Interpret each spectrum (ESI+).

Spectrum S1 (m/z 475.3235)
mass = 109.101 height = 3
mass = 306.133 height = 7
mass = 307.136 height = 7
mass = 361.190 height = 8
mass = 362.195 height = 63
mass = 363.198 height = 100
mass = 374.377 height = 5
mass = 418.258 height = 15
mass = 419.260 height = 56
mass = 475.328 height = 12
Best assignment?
Candidate ion formulas, none certain: C25H47O8+ (71% of fragment height). Mass differences fit C4H8 to 419.260. tR 39.9 min.

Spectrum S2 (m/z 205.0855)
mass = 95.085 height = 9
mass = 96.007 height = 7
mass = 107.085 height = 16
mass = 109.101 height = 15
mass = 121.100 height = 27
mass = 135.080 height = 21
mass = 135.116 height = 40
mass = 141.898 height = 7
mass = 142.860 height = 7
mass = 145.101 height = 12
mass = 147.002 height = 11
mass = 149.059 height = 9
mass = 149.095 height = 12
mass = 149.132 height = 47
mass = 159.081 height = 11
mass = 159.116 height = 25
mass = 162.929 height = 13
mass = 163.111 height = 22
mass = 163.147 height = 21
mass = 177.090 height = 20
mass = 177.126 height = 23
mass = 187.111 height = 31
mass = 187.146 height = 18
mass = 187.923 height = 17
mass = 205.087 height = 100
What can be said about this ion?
The ion is C12H13O3+. A better scan would help confirm this. tR 39.8 min.

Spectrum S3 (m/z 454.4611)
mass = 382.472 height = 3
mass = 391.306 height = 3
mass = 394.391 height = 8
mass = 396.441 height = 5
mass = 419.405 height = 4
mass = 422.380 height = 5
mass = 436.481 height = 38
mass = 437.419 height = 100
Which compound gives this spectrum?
The ion is C29H60NO2+. A better scan would help confirm this. tR 40.6 min.

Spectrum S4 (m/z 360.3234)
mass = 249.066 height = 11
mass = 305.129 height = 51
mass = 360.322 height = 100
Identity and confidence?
The ion is C22H43NNaO+. This ion alone may not settle the call. tR 40.3 min.

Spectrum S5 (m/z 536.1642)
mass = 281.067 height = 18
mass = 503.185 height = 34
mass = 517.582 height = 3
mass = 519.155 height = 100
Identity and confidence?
Likely siloxane background ion. A better scan would help confirm this. (p = 0.93). tR 39.3 min.

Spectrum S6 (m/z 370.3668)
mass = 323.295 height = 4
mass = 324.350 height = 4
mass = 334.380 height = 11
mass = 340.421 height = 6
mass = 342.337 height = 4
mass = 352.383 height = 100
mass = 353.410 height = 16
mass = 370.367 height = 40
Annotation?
The ion is C23H48NO2+. A better scan would help confirm this. Some main peaks are unassigned, so the spectrum may be mixed. tR 39.3 min.

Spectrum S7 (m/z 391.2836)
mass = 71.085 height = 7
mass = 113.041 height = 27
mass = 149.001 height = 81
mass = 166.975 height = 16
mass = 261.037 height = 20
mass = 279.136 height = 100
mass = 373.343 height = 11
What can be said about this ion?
Ion formula probably C24H39O4+. A better scan would help confirm this. Some main peaks are unassigned, so the spectrum may be mixed. tR 39.3 min.

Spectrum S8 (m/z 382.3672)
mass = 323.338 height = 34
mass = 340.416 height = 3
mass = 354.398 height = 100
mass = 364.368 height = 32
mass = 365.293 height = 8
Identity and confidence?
Ion formula probably C24H48NO2+. Some main peaks are unassigned, so the spectrum may be mixed. tR 39.6 min.

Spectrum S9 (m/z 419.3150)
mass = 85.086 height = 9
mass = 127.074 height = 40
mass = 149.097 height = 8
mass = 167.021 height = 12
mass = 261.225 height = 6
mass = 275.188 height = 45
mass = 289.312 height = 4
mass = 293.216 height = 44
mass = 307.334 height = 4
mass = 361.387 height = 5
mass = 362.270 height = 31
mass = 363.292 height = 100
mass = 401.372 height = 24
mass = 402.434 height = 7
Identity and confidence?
Ion formula probably C26H43O4+. tR 40.3 min.

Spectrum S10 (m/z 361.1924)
mass = 249.066 height = 21 ion = C13H14O3P+ loss of C8H16
mass = 305.129 height = 81 ion = C17H22O3P+ loss of C4H8
mass = 361.191 height = 100 ion = C21H30O3P+ precursor
What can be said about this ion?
C21H30O3P+; most likely C21H29O3P as [M+H]+. No structure assigned. (p = 0.70). tR 39.7 min.
Possible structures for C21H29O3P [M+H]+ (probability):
- CC(C)(C)c1ccc(OP(C)(=O)Oc2ccc(C(C)(C)C)cc2)cc1, p=20%
- CC(C)(C)c1ccccc1OP(C)(=O)Oc1ccccc1C(C)(C)C (in silico), p=4%
- not listed, p=76%

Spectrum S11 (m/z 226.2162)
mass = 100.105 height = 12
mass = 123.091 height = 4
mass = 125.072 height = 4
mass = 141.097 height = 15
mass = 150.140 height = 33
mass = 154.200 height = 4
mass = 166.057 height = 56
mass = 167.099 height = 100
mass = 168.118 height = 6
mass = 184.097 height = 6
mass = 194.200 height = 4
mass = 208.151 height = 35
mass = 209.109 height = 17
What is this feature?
Ion formula probably C14H28NO+. A better scan would help confirm this. Some main peaks are unassigned, so the spectrum may be mixed. tR 39.7 min.

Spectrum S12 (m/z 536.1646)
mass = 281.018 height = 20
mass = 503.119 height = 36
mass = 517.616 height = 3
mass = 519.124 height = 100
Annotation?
Likely siloxane background ion. A better scan would help confirm this. (p = 0.93). tR 40.5 min.

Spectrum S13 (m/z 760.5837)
mass = 184.030 height = 100
mass = 221.078 height = 3
mass = 281.040 height = 27
mass = 282.066 height = 12
mass = 283.054 height = 15
mass = 341.099 height = 5
mass = 355.122 height = 3
mass = 357.149 height = 5
mass = 429.187 height = 9
mass = 430.182 height = 9
mass = 431.137 height = 16
mass = 503.290 height = 17
mass = 504.268 height = 13
mass = 505.181 height = 32
mass = 506.221 height = 4
mass = 575.606 height = 10
mass = 675.562 height = 4
mass = 700.594 height = 4
mass = 742.664 height = 13
mass = 743.560 height = 14 ion = C42H80O8P+ loss of NH3
mass = 744.347 height = 4
Which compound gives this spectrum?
Ion formula probably C42H83NO8P+. (p = 0.82). tR 39.5 min.

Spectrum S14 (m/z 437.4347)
mass = 95.085 height = 45 ion = C7H11+
mass = 97.101 height = 71 ion = C7H13+
mass = 107.085 height = 4
mass = 109.101 height = 100 ion = C8H13+
mass = 111.117 height = 78 ion = C8H15+
mass = 121.101 height = 5 ion = C9H13+
mass = 123.116 height = 76 ion = C9H15+
mass = 125.132 height = 35 ion = C9H17+
mass = 127.111 height = 19 ion = C8H15O+
mass = 135.116 height = 7 ion = C10H15+
mass = 137.132 height = 51 ion = C10H17+
mass = 138.127 height = 3
mass = 139.148 height = 9 ion = C10H19+
mass = 149.132 height = 18 ion = C11H17+
mass = 151.148 height = 67 ion = C11H19+
mass = 153.163 height = 5 ion = C11H21+
mass = 155.117 height = 6
mass = 163.148 height = 6 ion = C12H19+
mass = 165.163 height = 23 ion = C12H21+
mass = 167.142 height = 3
mass = 177.163 height = 7 ion = C13H21+
mass = 179.179 height = 11 ion = C13H23+
mass = 191.179 height = 21 ion = C14H23+
mass = 193.194 height = 13 ion = C14H25+
mass = 205.194 height = 3
mass = 207.210 height = 5 ion = C15H27+
mass = 221.225 height = 3
mass = 233.226 height = 7 ion = C17H29+
mass = 235.241 height = 4
mass = 437.441 height = 7
Identity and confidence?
C29H57O2+; most likely C29H56O2 as [M+H]+. No structure assigned. (p = 0.86). tR 40.3 min.

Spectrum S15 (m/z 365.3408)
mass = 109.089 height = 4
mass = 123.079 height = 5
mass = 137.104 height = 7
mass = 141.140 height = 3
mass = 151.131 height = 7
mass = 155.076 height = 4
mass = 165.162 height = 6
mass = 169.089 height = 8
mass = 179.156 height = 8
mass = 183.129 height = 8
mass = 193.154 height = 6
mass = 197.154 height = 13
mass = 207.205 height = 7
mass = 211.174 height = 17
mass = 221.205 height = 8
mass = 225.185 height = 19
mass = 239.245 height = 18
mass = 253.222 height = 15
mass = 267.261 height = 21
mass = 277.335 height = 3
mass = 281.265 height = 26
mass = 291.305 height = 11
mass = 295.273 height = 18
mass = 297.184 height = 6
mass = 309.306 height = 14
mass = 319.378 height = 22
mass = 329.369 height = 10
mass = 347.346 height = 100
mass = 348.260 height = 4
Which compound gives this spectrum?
The ion is C24H45O2+. A better scan would help confirm this. Some main peaks are unassigned, so the spectrum may be mixed. tR 40.1 min.

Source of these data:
Organism or sample type: Homo sapiens
Mass spectrometer: LTQ Orbitrap Velos
Preparation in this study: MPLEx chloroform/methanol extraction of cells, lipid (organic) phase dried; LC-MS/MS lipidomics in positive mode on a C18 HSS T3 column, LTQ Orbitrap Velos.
Material: primary lung fibroblasts
Time: 0 h
Method: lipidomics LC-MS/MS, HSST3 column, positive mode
Treatment: mock infection (control)
Study: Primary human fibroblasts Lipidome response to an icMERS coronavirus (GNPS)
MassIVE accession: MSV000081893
